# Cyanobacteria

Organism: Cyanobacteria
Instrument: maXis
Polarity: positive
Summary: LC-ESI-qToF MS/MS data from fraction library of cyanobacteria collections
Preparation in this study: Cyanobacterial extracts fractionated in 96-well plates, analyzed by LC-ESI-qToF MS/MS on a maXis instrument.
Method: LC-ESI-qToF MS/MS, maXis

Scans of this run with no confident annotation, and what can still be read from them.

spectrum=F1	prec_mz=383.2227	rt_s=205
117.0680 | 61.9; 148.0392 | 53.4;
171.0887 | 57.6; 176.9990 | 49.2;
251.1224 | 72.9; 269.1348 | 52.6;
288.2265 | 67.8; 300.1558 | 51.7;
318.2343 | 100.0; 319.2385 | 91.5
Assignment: Best ion formula, uncertain: C22H32NaO4+. A better scan would help confirm this.

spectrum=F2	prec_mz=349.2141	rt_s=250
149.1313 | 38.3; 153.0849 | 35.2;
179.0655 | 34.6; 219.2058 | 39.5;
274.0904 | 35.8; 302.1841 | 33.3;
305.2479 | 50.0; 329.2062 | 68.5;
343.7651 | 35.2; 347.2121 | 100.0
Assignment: Best ion formula, uncertain: C22H30NaO2+. Another ion of the same compound would help confirm this.

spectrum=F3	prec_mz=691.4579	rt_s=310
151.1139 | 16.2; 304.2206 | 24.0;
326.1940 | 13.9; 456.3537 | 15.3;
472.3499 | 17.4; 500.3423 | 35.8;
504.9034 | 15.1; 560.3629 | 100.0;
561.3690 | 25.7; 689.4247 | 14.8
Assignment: Best ion formula, uncertain: C36H67O12+. A better scan would help confirm this.

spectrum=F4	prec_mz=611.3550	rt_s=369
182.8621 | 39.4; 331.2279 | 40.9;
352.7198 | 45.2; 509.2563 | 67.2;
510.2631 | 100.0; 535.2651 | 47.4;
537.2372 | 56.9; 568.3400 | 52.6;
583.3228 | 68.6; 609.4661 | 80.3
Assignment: Best ion formula, uncertain: C31H56KO9+. Another ion of the same compound would help confirm this.

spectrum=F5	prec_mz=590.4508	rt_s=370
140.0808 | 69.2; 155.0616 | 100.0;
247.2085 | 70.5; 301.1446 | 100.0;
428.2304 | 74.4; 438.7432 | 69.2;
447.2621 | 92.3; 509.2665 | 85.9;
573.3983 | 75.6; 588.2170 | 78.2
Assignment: Best ion formula, uncertain: C36H61O6+. What was isolated is the M+1 isotope of that ion.

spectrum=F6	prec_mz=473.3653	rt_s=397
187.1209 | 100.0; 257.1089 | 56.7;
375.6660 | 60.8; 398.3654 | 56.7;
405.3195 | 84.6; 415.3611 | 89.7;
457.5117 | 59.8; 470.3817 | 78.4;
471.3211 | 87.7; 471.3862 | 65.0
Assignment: Best ion formula, uncertain: C30H49O4+.

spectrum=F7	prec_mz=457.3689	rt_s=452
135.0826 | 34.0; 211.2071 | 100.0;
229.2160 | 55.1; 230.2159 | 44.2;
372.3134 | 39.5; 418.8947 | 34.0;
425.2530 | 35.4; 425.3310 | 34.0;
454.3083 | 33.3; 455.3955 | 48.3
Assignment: Best ion formula, uncertain: C30H49O3+.

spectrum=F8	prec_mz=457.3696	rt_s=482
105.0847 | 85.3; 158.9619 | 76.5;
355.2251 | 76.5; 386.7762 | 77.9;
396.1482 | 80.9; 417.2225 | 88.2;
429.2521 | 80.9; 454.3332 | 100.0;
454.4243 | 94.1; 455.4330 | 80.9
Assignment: Best ion formula, uncertain: C30H49O3+. A better scan would help confirm this.
